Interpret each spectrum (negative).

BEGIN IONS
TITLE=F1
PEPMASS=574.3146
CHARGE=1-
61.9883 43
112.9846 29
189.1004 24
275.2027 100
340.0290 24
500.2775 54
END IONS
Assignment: Formula candidates: C28H49NO9P-, score 0.81. It comes off at 97 s. CE 30.

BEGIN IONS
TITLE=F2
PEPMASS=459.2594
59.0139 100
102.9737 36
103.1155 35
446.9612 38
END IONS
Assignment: Tentative composition C23H39O9-. A better scan would help confirm this. Some main peaks are unassigned, so the spectrum may be mixed. The spectrum may be mixed. It comes off at 99 s. CE 30.

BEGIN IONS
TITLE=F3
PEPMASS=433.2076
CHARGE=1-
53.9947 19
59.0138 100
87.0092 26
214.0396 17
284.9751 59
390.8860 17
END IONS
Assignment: Tentative composition C20H33O10-. A better scan would help confirm this. The spectrum may be mixed. It comes off at 96 s. CE 30.
Peak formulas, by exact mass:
  87.0092: C3H3O3-
  59.0138: C2H3O2-

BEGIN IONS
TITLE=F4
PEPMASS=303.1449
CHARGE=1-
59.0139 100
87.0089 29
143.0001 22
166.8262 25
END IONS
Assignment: Tentative composition C14H23O7-. The spectrum may be mixed. It comes off at 97 s. CE 30.
Peak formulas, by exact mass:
  87.0089: C3H3O3-
  59.0139: C2H3O2-

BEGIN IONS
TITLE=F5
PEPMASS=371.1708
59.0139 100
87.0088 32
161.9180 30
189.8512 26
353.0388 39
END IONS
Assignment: Tentative composition C18H27O8-. The spectrum may be mixed. It comes off at 97 s. CE 30.
Peak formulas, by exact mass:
  87.0088: C3H3O3-
  59.0139: C2H3O2-

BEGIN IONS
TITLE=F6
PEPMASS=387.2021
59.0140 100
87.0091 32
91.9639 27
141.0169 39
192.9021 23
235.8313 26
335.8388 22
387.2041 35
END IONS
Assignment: Tentative composition C19H31O8-. A better scan would help confirm this. The spectrum may be mixed. It comes off at 100 s. CE 30.

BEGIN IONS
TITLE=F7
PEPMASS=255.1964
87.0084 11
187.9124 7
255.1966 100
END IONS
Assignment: Ion formula C15H27O3-; adduct and structure open. A better scan would help confirm this. The spectrum may be mixed. It comes off at 99 s. CE 30.
Peak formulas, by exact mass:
  255.1966: C15H27O3- precursor
  87.0084: C3H3O3-

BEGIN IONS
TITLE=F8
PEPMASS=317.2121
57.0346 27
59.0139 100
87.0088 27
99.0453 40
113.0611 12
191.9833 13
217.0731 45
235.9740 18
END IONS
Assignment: Tentative composition C20H29O3-. The spectrum may be mixed. It comes off at 98 s. CE 30.
Peak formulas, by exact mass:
  113.0611: C6H9O2-
  99.0453: C5H7O2-
  87.0088: C3H3O3-
  59.0139: C2H3O2-
  57.0346: C3H5O-

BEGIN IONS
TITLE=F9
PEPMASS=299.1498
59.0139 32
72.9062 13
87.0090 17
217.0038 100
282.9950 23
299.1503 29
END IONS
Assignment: Ion formula C15H23O6-; adduct and structure open. This ion alone may not settle the call. The spectrum may be mixed. It comes off at 99 s. CE 30.

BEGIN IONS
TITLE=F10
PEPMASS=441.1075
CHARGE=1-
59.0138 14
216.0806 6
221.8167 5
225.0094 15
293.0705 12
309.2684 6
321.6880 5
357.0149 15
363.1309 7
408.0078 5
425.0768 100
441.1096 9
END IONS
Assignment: Formula candidates: C17H21N4O8S-, score 0.15. It comes off at 99 s. CE 30.

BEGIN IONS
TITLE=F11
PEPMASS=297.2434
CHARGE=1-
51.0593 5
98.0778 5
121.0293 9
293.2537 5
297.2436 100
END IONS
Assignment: Ion formula C18H33O3-; adduct and structure open. A better scan would help confirm this. The spectrum may be mixed. It comes off at 98 s. CE 30.

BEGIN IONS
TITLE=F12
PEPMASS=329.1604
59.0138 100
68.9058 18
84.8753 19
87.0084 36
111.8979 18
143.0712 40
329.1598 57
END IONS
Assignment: Ion formula C16H25O7-; adduct and structure open. A better scan would help confirm this. The spectrum may be mixed. It comes off at 96 s. CE 30.
Peak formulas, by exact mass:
  329.1598: C16H25O7- precursor
  143.0712: C7H11O3-
  87.0084: C3H3O3-
  59.0138: C2H3O2-

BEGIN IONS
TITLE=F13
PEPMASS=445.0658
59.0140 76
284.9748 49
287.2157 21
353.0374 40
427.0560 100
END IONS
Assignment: Likely metal adduct ion. The spectrum may be mixed. It comes off at 97 s. CE 30.

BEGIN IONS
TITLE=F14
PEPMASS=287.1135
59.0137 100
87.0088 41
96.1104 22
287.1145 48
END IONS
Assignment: Tentative composition C13H19O7-. The spectrum may be mixed. It comes off at 96 s. CE 30.
Peak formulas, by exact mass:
  287.1145: C13H19O7- precursor
  87.0088: C3H3O3-
  59.0137: C2H3O2-

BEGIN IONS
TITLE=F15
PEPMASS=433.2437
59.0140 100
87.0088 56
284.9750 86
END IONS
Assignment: Tentative composition C21H37O9-. This ion alone may not settle the call. The spectrum may be mixed. It comes off at 98 s. CE 30.
Peak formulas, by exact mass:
  87.0088: C3H3O3-
  59.0140: C2H3O2-

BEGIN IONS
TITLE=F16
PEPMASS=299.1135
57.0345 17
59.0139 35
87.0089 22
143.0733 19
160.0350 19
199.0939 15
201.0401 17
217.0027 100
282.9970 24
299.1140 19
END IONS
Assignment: Tentative composition C14H19O7-. This ion alone may not settle the call. The spectrum may be mixed. It comes off at 98 s. CE 30.

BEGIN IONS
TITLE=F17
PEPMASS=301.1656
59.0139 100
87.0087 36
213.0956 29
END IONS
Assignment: Tentative composition C15H25O6-. The spectrum may be mixed. It comes off at 97 s. CE 30.
Peak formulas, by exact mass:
  87.0087: C3H3O3-
  59.0139: C2H3O2-

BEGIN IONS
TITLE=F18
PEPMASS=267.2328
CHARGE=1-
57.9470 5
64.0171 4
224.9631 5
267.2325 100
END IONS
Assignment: Tentative composition C17H31O2-. A better scan would help confirm this. It comes off at 96 s. CE 30.

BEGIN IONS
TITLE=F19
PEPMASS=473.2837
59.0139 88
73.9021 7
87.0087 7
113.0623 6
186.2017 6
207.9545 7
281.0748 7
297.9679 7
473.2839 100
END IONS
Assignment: No annotation. The spectrum may be mixed. It comes off at 98 s. CE 30.

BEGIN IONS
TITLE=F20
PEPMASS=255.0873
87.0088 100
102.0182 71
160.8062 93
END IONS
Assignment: Tentative composition C12H15O6-. The spectrum may be mixed. It comes off at 98 s. CE 30.

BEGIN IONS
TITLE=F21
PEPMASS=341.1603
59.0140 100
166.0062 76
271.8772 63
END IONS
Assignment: Tentative composition C17H25O7-. The spectrum may be mixed. It comes off at 97 s. CE 30.
Peak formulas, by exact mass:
  59.0140: C2H3O2-

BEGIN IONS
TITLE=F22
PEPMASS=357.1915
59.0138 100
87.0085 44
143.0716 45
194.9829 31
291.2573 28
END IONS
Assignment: Tentative composition C18H29O7-. The spectrum may be mixed. It comes off at 99 s. CE 30.
Peak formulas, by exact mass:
  143.0716: C7H11O3-
  87.0085: C3H3O3-
  59.0138: C2H3O2-

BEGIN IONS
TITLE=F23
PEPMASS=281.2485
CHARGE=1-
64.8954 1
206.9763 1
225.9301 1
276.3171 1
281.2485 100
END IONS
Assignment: Tentative composition C18H33O2-. A better scan would help confirm this. It comes off at 96 s. CE 30.

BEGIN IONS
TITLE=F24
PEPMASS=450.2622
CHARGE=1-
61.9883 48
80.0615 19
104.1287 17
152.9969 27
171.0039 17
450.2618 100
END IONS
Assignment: Tentative composition C21H41NO7P-. A better scan would help confirm this. It comes off at 98 s. CE 30.

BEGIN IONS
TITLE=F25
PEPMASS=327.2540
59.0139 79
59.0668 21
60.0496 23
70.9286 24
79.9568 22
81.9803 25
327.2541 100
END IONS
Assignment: Tentative composition C19H35O4-. The spectrum may be mixed. It comes off at 97 s. CE 30.

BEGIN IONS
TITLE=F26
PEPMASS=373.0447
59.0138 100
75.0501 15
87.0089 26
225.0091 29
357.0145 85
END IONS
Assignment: Formula candidates: C11H19O10P2-, score 0.41; C12H13N4O8S-, score 0.16. The spectrum may be mixed. It comes off at 97 s. CE 30.

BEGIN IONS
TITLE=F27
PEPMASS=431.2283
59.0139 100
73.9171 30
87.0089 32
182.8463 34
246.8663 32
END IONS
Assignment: Tentative composition C21H35O9-. A better scan would help confirm this. It comes off at 98 s. CE 30.
Peak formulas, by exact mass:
  87.0089: C3H3O3-
  59.0139: C2H3O2-

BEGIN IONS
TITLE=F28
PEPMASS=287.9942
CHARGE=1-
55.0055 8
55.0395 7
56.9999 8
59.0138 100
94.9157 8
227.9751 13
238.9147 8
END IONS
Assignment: Formula candidates: C8H8N3O5P2-, score 0.08. It comes off at 99 s. CE 30.

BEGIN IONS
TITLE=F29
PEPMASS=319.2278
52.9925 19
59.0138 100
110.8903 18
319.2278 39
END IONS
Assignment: Ion C20H31O3-, likely [M-H]- of C20H32O3; structure open. The spectrum may be mixed. It comes off at 98 s. CE 30.
Peak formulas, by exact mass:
  319.2278: C20H31O3- precursor
  59.0138: C2H3O2-

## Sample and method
Instrument: Thermo Orbitrap ID-X Tribrid
Preparation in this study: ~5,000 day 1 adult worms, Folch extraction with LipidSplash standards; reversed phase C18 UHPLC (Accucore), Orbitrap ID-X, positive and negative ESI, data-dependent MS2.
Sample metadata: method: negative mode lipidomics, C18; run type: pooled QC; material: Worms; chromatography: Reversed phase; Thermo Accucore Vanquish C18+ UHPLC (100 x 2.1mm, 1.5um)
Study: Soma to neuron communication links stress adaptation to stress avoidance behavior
